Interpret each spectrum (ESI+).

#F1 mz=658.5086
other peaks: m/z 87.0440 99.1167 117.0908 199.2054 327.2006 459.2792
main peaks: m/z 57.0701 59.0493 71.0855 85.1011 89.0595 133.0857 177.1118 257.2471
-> Tentatively C13-Alcohol-10-ethoxylate, CCCCCCCCCCCCCOCCOCCOCCOCCOCCOCCOCCOCCOCCOCCO or a related isomer (C33H68O11, [M+NH4]+). Class: Organooxygen compounds. Observed at 7.5 min.
Structure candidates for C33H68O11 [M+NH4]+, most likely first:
  C13-Alcohol-10-ethoxylate, CCCCCCCCCCCCCOCCOCCOCCOCCOCCOCCOCCOCCOCCOCCO (38%)
  CC(C)CCCCCCCCCCOCCOCCOCCOCCOCCOCCOCCOCCOCCOCCO (4%)
  other (58%)
Fragment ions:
  57.0701: C4H9+
  59.0493: C3H7O+
  71.0855: C5H11+
  85.1011: C6H13+
  87.0440: C4H7O2+
  89.0595: C4H9O2+
  99.1167: C7H15+
  117.0908: C6H13O2+
  133.0857: C6H13O3+
  177.1118: C8H17O4+
  199.2054: C13H27O+
  257.2471: C16H33O2+
  327.2006: C14H31O8+
  459.2792: C20H43O11+ (C13H29N lost)

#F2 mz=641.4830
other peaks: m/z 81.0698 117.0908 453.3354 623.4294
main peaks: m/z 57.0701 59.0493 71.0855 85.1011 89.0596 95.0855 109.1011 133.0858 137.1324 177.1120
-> Ion C33H69O11+, likely [M+H]+ of C33H68O11; structure open. Class: Organooxygen compounds. Observed at 7.5 min.
Structure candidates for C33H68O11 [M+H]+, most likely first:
  C13-Alcohol-10-ethoxylate, CCCCCCCCCCCCCOCCOCCOCCOCCOCCOCCOCCOCCOCCOCCO (26%)
  other (74%)
Fragment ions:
  57.0701: C4H9+
  59.0493: C3H7O+
  71.0855: C5H11+
  81.0698: C6H9+
  85.1011: C6H13+
  89.0596: C4H9O2+
  95.0855: C7H11+
  109.1011: C8H13+
  117.0908: C6H13O2+
  133.0858: C6H13O3+
  137.1324: C10H17+
  177.1120: C8H17O4+

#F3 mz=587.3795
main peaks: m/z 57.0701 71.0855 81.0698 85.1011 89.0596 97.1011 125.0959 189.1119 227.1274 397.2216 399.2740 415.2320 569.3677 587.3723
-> Tentative composition C31H55O10+. Another ion of the same compound would help confirm this. Observed at 7.5 min.
Fragment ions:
  57.0701: C4H9+
  71.0855: C5H11+
  81.0698: C6H9+
  85.1011: C6H13+
  89.0596: C4H9O2+
  97.1011: C7H13+
  125.0959: C8H13O+
  189.1119: C9H17O4+
  227.1274: C12H19O4+
  397.2216: C21H33O7+ (C10H22O3 lost)
  399.2740: C22H39O6+ (C9H16O4 lost)
  415.2320: C21H35O8+ (C10H20O2 lost)
  569.3677: C31H53O9+ (H2O lost)
  587.3723: C31H55O10+ precursor

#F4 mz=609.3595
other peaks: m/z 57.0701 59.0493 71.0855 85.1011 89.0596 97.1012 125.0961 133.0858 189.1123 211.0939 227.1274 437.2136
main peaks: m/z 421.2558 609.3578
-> Tentative composition C31H54NaO10+. Observed at 7.5 min.
Fragment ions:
  57.0701: C4H9+
  59.0493: C3H7O+
  71.0855: C5H11+
  85.1011: C6H13+
  89.0596: C4H9O2+
  97.1012: C7H13+
  125.0961: C8H13O+
  133.0858: C6H13O3+
  189.1123: C9H17O4+
  211.0939: C9H16NaO4+
  227.1274: C12H19O4+
  421.2558: C22H38NaO6+ (C9H16O4 lost)
  437.2136: C21H34NaO8+ (C10H20O2 lost)
  609.3578: C31H54NaO10+ precursor

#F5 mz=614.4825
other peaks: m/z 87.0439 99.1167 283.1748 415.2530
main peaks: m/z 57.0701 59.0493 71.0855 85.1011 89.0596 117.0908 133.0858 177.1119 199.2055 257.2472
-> Tentatively CCCCCCCCCCOCC(C)OCC(C)OCC(C)OCCOCCOCCOCCOCCOCCO or a related isomer (C31H64O10, [M+NH4]+). Class: Organooxygen compounds. Observed at 7.5 min.
Structure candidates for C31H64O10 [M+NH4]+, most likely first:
  CCCCCCCCCCOCC(C)OCC(C)OCC(C)OCCOCCOCCOCCOCCOCCO (60%)
  CCCCCCCCCCCCCOCCOCCOCCOCCOCCOCCOCCOCCOCCO (6%)
  other (34%)
Fragment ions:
  57.0701: C4H9+
  59.0493: C3H7O+
  71.0855: C5H11+
  85.1011: C6H13+
  87.0439: C4H7O2+
  89.0596: C4H9O2+
  99.1167: C7H15+
  117.0908: C6H13O2+
  133.0858: C6H13O3+
  177.1119: C8H17O4+
  199.2055: C13H27O+
  257.2472: C16H33O2+
  283.1748: C12H27O7+
  415.2530: C18H39O10+ (C13H29N lost)

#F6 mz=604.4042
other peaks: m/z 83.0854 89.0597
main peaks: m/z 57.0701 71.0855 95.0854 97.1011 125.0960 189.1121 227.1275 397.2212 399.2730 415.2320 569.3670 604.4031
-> Tentative composition C31H58NO10+. Observed at 7.6 min.
Fragment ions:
  57.0701: C4H9+
  71.0855: C5H11+
  83.0854: C6H11+
  89.0597: C4H9O2+
  95.0854: C7H11+
  97.1011: C7H13+
  125.0960: C8H13O+
  189.1121: C9H17O4+
  227.1275: C12H19O4+
  399.2730: C22H39O6+
  415.2320: C21H35O8+ (C10H23NO2 lost)
  569.3670: C31H53O9+ (H2O + NH3 lost)
  604.4031: C31H58NO10+ precursor

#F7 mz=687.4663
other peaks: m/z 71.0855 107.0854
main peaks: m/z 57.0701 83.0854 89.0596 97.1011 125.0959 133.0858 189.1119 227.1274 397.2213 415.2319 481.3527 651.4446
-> Tentative composition C37H67O11+. Observed at 7.6 min.
Fragment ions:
  57.0701: C4H9+
  71.0855: C5H11+
  83.0854: C6H11+
  97.1011: C7H13+
  107.0854: C8H11+
  125.0959: C8H13O+
  189.1119: C9H17O4+
  227.1274: C12H19O4+
  397.2213: C21H33O7+
  415.2319: C21H35O8+
  481.3527: C28H49O6+
  651.4446: C37H63O9+ (2 H2O lost)

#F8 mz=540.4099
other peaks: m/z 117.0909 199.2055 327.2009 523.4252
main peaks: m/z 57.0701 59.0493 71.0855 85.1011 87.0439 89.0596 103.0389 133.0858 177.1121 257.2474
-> Tentatively CCCCCCCCCCCCCOCCOCCOCCOCCOCCOCCOCC(=O)O or a related isomer (C27H54O9, [M+NH4]+). Class: Carboxylic acids and derivatives. Observed at 7.6 min.
Structure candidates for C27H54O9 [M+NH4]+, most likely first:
  CCCCCCCCCCCCCOCCOCCOCCOCCOCCOCCOCC(=O)O (64%)
  other (36%)
Fragment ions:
  57.0701: C4H9+
  59.0493: C3H7O+
  71.0855: C5H11+
  85.1011: C6H13+
  87.0439: C4H7O2+
  89.0596: C4H9O2+
  103.0389: C4H7O3+
  117.0909: C6H13O2+
  133.0858: C6H13O3+
  177.1121: C8H17O4+
  199.2055: C13H27O+
  257.2474: C16H33O2+
  327.2009: C14H31O8+

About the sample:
Source given for the study: built environment
Acquired on: Q Exactive
Material: plastic surface swab
Surface location: microwave_table
Extract: 50% ethanol
Setting: research building
Method: C18 positive ESI Q Exactive Plus
Study: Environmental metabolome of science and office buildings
